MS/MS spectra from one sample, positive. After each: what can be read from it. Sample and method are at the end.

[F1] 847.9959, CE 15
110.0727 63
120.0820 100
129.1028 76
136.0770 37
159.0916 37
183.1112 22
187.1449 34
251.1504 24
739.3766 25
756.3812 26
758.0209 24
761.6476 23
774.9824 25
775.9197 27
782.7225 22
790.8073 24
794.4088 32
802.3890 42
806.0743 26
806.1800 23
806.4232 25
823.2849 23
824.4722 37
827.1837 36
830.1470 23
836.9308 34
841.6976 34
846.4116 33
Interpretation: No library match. No confident formula. Fragments with one fitting formula: 159.0916 C10H11N2+, 129.1028 C6H13N2O+. Possible markers: 159.0916 (tryptophan immonium). The spectrum may be mixed. RT 664 s.

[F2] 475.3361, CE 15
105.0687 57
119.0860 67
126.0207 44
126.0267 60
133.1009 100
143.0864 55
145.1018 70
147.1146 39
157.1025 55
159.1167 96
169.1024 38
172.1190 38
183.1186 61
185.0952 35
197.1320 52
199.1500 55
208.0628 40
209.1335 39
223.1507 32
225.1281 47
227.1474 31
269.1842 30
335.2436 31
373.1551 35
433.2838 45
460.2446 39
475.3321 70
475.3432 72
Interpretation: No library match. No confident formula. Fragments with one fitting formula: 172.1190 C6H14N5O+, 169.1024 C13H13+, 159.1167 C12H15+, 145.1018 C11H13+, 143.0864 C11H11+, 133.1009 C10H13+, 119.0860 C9H11+. RT 674 s.

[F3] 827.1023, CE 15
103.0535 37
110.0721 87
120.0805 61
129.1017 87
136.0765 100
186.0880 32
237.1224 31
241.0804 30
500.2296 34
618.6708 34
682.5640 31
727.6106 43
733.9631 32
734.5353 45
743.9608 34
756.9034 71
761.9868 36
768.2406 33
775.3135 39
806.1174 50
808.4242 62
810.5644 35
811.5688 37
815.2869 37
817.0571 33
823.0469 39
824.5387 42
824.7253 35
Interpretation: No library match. No confident formula. Fragments with one fitting formula: 136.0765 C8H10NO+, 120.0805 C8H10N+. Possible markers: 136.0765 (tyrosine immonium), 120.0805 (phenylalanine immonium). The spectrum may be mixed. RT 672 s.

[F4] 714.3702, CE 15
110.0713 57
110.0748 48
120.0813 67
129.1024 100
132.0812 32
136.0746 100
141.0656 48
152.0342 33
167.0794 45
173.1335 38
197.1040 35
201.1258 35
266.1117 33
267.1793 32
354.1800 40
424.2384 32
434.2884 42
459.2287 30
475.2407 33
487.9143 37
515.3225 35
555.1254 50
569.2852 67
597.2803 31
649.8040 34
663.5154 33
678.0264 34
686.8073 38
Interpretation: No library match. Formula candidates: C40H47F3N7O2+ 0.99. Top candidate: [M+H]+ of C40H46F3N7O2. If C40H47F3N7O2+: fragment formulas: 597.2803 C34H35F2N6O2+, 267.1793 C11H22F3N4+, 201.1258 C7H14FN6+, 197.1040 C8H13N4O2+, 167.0794 C6H10F3N2+, 141.0656 C6H9N2O2+, 132.0812 C9H10N+, 129.1024 C6H13N2O+, 110.0713 C5H8N3+. The spectrum may be mixed. RT 635 s.

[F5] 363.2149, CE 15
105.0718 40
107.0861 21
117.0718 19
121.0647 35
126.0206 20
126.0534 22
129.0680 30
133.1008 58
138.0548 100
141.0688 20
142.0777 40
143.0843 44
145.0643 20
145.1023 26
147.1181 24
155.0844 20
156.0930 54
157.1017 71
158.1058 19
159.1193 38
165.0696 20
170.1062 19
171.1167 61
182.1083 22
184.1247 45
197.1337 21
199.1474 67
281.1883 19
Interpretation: Best ion formula, uncertain: C21H31O5+. RT 650 s.

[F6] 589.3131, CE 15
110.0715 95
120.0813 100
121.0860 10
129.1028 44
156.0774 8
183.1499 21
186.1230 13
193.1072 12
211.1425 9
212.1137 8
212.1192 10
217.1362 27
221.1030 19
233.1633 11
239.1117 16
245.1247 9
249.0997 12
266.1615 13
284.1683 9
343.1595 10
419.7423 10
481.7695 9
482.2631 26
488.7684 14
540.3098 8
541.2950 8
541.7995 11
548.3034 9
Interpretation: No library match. No confident formula. Fragments with one fitting formula: 129.1028 C6H13N2O+, 120.0813 C8H10N+. Possible markers: 120.0813 (phenylalanine immonium). The spectrum may be mixed. RT 622 s.

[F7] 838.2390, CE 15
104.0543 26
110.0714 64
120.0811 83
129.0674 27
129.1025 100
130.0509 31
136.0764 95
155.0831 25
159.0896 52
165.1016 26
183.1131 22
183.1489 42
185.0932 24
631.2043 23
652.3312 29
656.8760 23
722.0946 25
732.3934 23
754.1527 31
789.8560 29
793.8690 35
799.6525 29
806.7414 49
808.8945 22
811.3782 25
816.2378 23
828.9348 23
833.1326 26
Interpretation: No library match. No confident formula. Fragments with one fitting formula: 136.0764 C8H10NO+, 130.0509 C5H8NO3+, 129.1025 C6H13N2O+, 120.0811 C8H10N+, 110.0714 C5H8N3+. Possible markers: 136.0764 (tyrosine immonium), 120.0811 (phenylalanine immonium), 110.0714 (histidine immonium). The spectrum may be mixed. RT 648 s.

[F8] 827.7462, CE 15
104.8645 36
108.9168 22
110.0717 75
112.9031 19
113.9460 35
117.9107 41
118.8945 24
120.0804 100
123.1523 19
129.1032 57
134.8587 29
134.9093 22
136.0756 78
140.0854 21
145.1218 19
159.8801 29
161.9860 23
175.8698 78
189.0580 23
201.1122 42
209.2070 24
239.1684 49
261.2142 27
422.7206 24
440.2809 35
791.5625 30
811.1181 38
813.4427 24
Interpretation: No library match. No confident formula. Fragments with one fitting formula: 129.1032 C6H13N2O+, 120.0804 C8H10N+. Possible markers: 120.0804 (phenylalanine immonium). The spectrum may be mixed. RT 646 s.

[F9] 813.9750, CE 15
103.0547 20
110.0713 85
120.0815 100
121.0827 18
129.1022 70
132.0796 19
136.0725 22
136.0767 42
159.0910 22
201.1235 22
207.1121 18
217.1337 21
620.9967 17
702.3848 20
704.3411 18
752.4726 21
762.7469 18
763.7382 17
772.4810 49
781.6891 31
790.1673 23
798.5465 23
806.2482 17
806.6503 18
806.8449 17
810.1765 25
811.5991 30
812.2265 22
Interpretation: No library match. No confident formula. Fragments with one fitting formula: 136.0767 C8H10NO+, 120.0815 C8H10N+, 110.0713 C5H8N3+, 103.0547 C8H7+. Possible markers: 136.0767 (tyrosine immonium), 120.0815 (phenylalanine immonium), 110.0713 (histidine immonium). The spectrum may be mixed. RT 648 s.

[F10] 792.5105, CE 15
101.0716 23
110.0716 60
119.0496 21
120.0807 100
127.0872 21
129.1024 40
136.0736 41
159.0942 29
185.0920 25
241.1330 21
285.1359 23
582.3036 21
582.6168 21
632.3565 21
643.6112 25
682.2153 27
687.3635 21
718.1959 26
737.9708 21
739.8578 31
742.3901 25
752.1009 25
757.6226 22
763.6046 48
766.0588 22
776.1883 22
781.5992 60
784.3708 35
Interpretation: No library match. No confident formula. Fragments with one fitting formula: 127.0872 C6H11N2O+, 120.0807 C8H10N+, 101.0716 C4H9N2O+. Possible markers: 120.0807 (phenylalanine immonium). The spectrum may be mixed. RT 665 s.

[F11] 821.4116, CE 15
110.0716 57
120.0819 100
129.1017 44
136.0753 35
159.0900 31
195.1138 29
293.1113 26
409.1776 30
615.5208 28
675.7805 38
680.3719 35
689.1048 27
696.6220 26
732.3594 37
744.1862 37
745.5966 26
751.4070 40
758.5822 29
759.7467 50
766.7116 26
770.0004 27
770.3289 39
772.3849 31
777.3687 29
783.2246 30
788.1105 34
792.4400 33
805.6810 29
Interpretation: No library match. No confident formula. Fragments with one fitting formula: 120.0819 C8H10N+. Possible markers: 120.0819 (phenylalanine immonium). The spectrum may be mixed. RT 665 s.

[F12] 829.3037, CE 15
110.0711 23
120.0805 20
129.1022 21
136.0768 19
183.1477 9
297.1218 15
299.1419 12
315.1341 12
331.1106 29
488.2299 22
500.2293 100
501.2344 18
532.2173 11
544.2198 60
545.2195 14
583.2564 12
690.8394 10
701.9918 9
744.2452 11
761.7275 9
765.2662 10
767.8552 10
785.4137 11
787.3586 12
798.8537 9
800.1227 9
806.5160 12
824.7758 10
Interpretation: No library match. No confident formula. Fragments with one fitting formula: 136.0768 C8H10NO+, 120.0805 C8H10N+, 110.0711 C5H8N3+. Possible markers: 136.0768 (tyrosine immonium), 120.0805 (phenylalanine immonium), 110.0711 (histidine immonium). The spectrum may be mixed. RT 666 s.

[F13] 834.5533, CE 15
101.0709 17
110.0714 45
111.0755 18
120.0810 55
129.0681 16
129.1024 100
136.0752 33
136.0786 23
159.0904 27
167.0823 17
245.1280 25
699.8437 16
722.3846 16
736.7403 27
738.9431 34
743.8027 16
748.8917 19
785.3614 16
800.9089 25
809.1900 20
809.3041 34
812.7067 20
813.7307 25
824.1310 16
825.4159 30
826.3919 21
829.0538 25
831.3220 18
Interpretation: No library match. No confident formula. Fragments with one fitting formula: 120.0810 C8H10N+, 110.0714 C5H8N3+, 101.0709 C4H9N2O+. Possible markers: 120.0810 (phenylalanine immonium), 110.0714 (histidine immonium). The spectrum may be mixed. RT 644 s.

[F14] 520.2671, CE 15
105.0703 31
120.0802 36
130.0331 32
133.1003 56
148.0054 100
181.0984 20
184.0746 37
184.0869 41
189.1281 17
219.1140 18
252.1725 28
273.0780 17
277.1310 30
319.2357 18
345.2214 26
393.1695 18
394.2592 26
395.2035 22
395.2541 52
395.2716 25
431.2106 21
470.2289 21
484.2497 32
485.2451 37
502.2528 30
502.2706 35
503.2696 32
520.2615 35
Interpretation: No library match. No confident formula. Losses from the precursor: 2 H2O to 484.2497. Fragments with one fitting formula: 120.0802 C8H10N+, 105.0703 C8H9+. Possible markers: 120.0802 (phenylalanine immonium). RT 635 s.

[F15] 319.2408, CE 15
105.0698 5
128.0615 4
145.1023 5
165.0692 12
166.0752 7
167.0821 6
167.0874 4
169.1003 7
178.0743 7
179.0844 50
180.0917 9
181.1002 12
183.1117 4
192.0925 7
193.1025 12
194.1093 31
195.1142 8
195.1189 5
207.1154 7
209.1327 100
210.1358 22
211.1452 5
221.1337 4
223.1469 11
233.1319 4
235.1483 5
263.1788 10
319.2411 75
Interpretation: Best ion formula, uncertain: C24H31+. This spectrum alone may not be enough to confirm it. RT 657 s.
Annotated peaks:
  319.2411: C24H31+ precursor
  263.1788: C20H23+ (loss of C4H8)
  235.1483: C18H19+ (loss of C6H12)
  233.1319: C18H17+ (loss of C6H14)
  221.1337: C17H17+ (loss of C7H14)
  209.1327: C16H17+
  194.1093: C15H14+•
  193.1025: C15H13+
  145.1023: C11H13+
  105.0698: C8H9+

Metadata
Instrument: Waters SYNAPT G2-S
